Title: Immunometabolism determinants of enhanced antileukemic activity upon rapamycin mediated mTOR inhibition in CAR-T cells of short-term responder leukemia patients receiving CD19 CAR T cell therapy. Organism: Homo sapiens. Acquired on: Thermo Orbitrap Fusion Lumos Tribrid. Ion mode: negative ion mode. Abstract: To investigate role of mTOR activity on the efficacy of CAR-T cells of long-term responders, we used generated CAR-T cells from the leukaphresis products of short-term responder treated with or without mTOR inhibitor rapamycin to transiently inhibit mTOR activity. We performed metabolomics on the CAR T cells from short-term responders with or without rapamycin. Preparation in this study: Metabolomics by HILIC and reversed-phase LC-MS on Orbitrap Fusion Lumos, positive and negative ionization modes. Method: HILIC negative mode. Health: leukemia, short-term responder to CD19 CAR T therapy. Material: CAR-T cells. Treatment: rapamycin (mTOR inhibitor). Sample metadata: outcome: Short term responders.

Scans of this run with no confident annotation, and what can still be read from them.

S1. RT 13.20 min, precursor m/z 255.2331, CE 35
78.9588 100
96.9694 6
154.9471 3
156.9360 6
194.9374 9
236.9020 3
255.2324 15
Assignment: Tentative composition C16H31O2-. Much of the strong signal is not assigned to this ion. The spectrum may be mixed.

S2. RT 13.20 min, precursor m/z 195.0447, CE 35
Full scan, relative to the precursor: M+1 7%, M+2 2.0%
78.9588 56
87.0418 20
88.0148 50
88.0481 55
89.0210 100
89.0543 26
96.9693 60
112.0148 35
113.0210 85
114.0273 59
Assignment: Formula: undetermined. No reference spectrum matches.

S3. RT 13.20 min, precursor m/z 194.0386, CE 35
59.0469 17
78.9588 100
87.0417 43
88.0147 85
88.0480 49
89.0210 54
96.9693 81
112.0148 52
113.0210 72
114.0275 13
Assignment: Formula: undetermined. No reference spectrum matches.

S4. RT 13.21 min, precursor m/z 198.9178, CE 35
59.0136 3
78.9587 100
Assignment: Likely inorganic or metal-containing ion.

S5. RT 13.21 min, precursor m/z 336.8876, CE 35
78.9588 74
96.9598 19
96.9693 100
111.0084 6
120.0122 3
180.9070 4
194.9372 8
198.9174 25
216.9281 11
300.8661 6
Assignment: Likely inorganic or metal-containing ion.

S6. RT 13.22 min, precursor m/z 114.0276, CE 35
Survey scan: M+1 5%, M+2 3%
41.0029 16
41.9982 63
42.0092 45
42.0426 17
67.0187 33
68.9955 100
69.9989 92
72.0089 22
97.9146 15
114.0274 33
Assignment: Formula: undetermined. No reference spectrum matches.

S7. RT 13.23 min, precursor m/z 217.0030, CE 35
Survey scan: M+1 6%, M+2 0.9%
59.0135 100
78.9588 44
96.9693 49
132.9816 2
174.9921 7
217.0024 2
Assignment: Likely inorganic or metal-containing ion.

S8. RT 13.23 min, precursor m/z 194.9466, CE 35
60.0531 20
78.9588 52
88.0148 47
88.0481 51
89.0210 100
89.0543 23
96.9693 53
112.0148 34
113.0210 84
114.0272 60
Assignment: The ion at 96.9693 would be the monomer if this is a proton-bound dimer. Neutral losses: H3PO4 to 96.9693. Formula: undetermined. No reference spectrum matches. The spectrum may be mixed.

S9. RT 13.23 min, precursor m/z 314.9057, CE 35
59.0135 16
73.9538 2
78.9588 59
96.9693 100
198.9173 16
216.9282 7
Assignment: Likely inorganic or metal-containing ion.

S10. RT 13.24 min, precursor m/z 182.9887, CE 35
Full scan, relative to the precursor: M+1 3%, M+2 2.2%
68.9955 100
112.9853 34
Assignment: Ion formula C3HF6O2-; adduct and structure open. This scan alone may not settle the call.
Peak assignments: m/z 68.9955 CF3- (loss of C2HF3O2); m/z 112.9853 C2F3O2- (loss of CHF3)

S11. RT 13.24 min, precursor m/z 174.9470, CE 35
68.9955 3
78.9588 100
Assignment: Likely inorganic or metal-containing ion. This scan alone may not settle the call.

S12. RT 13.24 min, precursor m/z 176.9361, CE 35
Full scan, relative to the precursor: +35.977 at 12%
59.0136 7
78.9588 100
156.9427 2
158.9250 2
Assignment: Neutral losses: H3PO4 to 78.9588. Formula: undetermined. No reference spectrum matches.

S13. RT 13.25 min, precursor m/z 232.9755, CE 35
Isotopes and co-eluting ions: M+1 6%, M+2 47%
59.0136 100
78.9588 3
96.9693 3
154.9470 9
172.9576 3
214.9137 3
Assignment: By mass alone: 59.0136 C2H3O2-. Candidate ion formulas, none certain: C7H5O7S-, score 0.23. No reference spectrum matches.

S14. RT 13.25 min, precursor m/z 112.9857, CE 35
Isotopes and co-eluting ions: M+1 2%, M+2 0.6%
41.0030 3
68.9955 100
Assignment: [M-H]- of C2HF3O2; a weak lead is Trifluoroacetic acid, O=C(O)C(F)(F)F or something close to it.
Structure candidates for C2HF3O2 [M-H]-, most likely first: Trifluoroacetic acid, O=C(O)C(F)(F)F, p=49%; none of these, p=51%
Peak assignments: m/z 68.9955 CF3- (loss of CO2)

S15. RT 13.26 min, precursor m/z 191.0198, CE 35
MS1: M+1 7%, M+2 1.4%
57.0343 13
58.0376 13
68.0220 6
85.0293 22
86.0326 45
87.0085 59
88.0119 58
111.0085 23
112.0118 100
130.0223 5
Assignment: Ion formula C6H7O7-; adduct and structure open. Much of the strong signal is not assigned to this ion.
